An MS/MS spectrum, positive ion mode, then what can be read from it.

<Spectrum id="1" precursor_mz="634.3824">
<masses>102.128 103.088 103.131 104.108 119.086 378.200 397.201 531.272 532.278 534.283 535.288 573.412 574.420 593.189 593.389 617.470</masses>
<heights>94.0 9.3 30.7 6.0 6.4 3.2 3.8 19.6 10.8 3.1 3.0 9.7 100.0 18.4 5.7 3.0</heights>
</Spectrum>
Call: Small ions: 119.086 C9H11+, 103.088 C4H11N2O+, 102.128 C6H16N+. Formula: undetermined. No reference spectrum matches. RT 128 s.

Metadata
Species: Homo sapiens
Study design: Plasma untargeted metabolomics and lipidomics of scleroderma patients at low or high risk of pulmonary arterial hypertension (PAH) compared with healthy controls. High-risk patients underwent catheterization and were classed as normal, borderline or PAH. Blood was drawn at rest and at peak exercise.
Material: plasma
Treatment: rest
Clinical group: healthy control
Method: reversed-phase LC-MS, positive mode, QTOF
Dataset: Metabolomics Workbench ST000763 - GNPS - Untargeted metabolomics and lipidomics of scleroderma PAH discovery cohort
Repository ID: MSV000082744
